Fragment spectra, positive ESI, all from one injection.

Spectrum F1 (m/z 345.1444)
- low abundance [up to 8%]: 84.0811; 105.0336 [C7H5O+]; 106.0373; 107.0493; 116.0706; 119.0496; 129.1026 [C6H13N2O+]; 137.0798; 155.0812; 163.0753; 164.0791; 165.0546; 171.1128; 172.1091; 173.0930; 182.0817 [C9H12NO3+]; 187.1082 [C8H15N2O3+]; 211.1080; 222.0747; 281.1606
- less abundant [8 to 33%]: 70.0655 [C4H8N+]; 72.0812 [C4H10N+]; 86.0967 [C5H12N+]; 115.0870 [C5H11N2O+]
- abundant [over 33%]: 136.0762 [C8H10NO+]
Assignment: Tentatively Tyr-Tyr, NC(Cc1ccc(O)cc1)C(=O)NC(Cc1ccc(O)cc1)C(=O)O or a related isomer (C18H20N2O5, [M+H]+). Likely class: Carboxylic acids and derivatives. RT 58 s.
Ranked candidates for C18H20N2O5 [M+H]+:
  Tyr-Tyr, NC(Cc1ccc(O)cc1)C(=O)NC(Cc1ccc(O)cc1)C(=O)O: 60%
  not listed: 40%

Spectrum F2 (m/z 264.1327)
- low abundance [up to 8%]: 62.0945; 82.0652 [C5H8N+]; 176.1078 [C11H14NO+ (loss of H5N2NaO2)]
- less abundant [8 to 33%]: 84.0809 [C5H10N+]; 103.0392 [C4H7O3+]; 111.0915 [C6H11N2+]; 139.0874 [C7H11N2O+]; 169.0865 [C9H13O3+ (loss of C2H6N3Na)]; 206.1300 [C11H16N3O+ (loss of H3NaO2)]; 246.1253; 246.1620
- abundant [over 33%]: 70.0655 [C4H8N+]; 264.1324 [C11H19N3NaO3+ precursor]
Assignment: Ion formula probably C11H19N3NaO3+. Another ion of the same compound would help confirm this. RT 88 s.

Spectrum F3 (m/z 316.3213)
- low abundance [up to 8%]: 53.0323; 57.0703 [C4H9+]; 69.0702 [C5H9+]; 70.0656 [C4H8N+]; 71.0860 [C5H11+]; 81.0701 [C6H9+]; 83.0857 [C6H11+]; 85.0645 [C5H9O+]; 85.1016 [C6H13+]; 101.0597 [C5H9O2+]; 105.0335; 109.0647; 109.1010 [C8H13+]; 111.0438; 113.0598; 116.0706; 123.0806; 162.0453; 214.1238; 220.0031
- less abundant [8 to 33%]: 88.0757 [C4H10NO+]; 106.0865 [C4H12NO2+]; 123.1170 [C9H15+]; 149.0598; 150.0633
- abundant [over 33%]: 316.3212 [C19H42NO2+ precursor]
Assignment: Ion formula probably C19H42NO2+. RT 308 s.
Ranked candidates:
  Methyl stearate, CCCCCCCCCCCCCCCCCC(=O)OC as [M+NH4]+: 30%
  FA 19:0, CCCCCCCCCCCCCCCCCCC(=O)O as [M+NH4]+: 13%
  2-[2-hydroxyethyl(pentadecyl)amino]ethanol, CCCCCCCCCCCCCCCN(CCO)CCO as [M+H]+: 3%
  not listed: 54%

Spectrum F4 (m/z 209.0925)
- less abundant [8 to 33%]: 72.0812 [C4H10N+]; 82.0653 [C5H8N+]; 84.0447 [C4H6NO+]; 84.0810 [C5H10N+]; 86.0602 [C4H8NO+]; 98.0601 [C5H8NO+]; 100.0758 [C5H10NO+]; 110.0599 [C6H8NO+ (loss of C4H5NO2)]; 112.0761 [C6H10NO+ (loss of C4H3NO2)]; 113.0713 [C5H9N2O+ (loss of C5H4O2)]; 124.0762 [C7H10NO+ (loss of C3H3NO2)]; 127.0870 [C6H11N2O+ (loss of C4H2O2)]; 139.0871 [C7H11N2O+ (loss of C3H2O2)]; 141.1027; 151.0871 [C8H11N2O+ (loss of C2H2O2)]; 166.0868 [C9H12NO2+ (loss of HNCO)]; 169.0977; 179.0819 [C9H11N2O2+ (loss of CH2O)]; 179.1178; 182.1658; 192.1137
- abundant [over 33%]: 70.0656 [C4H8N+]; 99.0919; 105.0336 [C7H5O+]; 149.0601 [C9H9O2+ (loss of CH4N2O)]; 165.1024 [C9H13N2O+ (loss of CO2)]; 193.0975; 193.1343
Assignment: Ion formula probably C10H13N2O3+. RT 39 s.

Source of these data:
Species: Homo sapiens
Mass spectrometer: Q Exactive
Sample metadata: method: C18 LC-MS/MS positive mode DDA, Q Exactive; treatment: hydrogen peroxide bleaching; material: tooth crown (enamel and dentin)
Data set: phase 3 300 human teeth samples
